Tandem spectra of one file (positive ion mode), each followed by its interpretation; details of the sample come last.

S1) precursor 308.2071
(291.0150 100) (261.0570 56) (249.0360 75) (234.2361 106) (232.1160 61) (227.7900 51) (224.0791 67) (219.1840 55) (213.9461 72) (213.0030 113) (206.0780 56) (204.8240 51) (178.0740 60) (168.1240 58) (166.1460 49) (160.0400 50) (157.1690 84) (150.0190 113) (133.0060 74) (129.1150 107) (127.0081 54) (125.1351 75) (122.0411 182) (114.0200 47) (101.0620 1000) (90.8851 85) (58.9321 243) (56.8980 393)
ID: Not annotated. It comes off at 3530 s.

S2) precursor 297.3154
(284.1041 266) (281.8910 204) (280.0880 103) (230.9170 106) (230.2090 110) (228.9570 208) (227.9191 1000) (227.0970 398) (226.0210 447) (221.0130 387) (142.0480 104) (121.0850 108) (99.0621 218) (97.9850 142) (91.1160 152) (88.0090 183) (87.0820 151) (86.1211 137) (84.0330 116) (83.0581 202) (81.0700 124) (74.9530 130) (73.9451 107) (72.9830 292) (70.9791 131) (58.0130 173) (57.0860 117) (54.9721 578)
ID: Unassigned. It comes off at 3530 s.

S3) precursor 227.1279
(151.0000 74) (141.9981 31) (115.0540 47)[C9H7+] (114.0690 113) (109.0161 32) (108.0110 235) (100.0151 1000) (88.0771 69) (68.9741 175) (56.9821 48)
ID: Ion formula probably C12H19O4+. Estimated probability 0.66. It comes off at 3531 s.

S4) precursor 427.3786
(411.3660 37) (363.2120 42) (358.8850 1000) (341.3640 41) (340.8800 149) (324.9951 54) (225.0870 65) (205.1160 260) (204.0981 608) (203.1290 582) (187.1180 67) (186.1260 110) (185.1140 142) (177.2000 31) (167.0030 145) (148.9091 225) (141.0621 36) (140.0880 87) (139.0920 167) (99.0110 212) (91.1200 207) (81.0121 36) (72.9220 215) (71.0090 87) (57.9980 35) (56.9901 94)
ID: Ion formula C26H51O4+; adduct and structure open. A better scan would help confirm this. Some main peaks are unassigned, so the spectrum may be mixed. It comes off at 3531 s.

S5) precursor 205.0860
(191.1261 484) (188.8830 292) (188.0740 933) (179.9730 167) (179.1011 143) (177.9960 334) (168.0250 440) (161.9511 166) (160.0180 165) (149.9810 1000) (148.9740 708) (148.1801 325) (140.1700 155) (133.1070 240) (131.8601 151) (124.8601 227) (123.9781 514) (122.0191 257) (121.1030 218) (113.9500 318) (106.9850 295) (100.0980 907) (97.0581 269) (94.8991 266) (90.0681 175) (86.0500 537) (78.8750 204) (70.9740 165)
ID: Ion formula probably C12H13O3+. Some main peaks are unassigned, so the spectrum may be mixed. It comes off at 3531 s.

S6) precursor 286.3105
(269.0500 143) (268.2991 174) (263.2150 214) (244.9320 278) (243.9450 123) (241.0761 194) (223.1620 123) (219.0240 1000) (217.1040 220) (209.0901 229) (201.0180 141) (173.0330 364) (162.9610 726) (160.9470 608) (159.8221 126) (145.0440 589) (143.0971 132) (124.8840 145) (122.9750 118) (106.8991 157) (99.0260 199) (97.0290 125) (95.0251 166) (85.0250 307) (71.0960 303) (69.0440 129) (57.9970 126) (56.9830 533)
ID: Ion formula probably C18H40NO+. Some main peaks are unassigned, so the spectrum may be mixed. It comes off at 3531 s.

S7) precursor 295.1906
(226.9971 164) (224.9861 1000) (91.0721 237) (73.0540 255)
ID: Likely siloxane background ion. A better scan would help confirm this. Estimated probability 0.93. It comes off at 3531 s.

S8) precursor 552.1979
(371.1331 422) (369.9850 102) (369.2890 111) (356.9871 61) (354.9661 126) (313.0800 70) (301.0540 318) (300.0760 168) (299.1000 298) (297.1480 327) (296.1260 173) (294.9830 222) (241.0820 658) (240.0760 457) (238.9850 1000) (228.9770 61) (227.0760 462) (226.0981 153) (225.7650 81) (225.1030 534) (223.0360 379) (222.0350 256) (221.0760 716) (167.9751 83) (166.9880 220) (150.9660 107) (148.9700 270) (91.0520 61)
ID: Formula candidates: C23H35N3NaO9S+ (score 0.10, explains 90%). It comes off at 3531 s.

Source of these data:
Species: Homo sapiens
Mass spectrometer: Orbitrap Eclipse
Preparation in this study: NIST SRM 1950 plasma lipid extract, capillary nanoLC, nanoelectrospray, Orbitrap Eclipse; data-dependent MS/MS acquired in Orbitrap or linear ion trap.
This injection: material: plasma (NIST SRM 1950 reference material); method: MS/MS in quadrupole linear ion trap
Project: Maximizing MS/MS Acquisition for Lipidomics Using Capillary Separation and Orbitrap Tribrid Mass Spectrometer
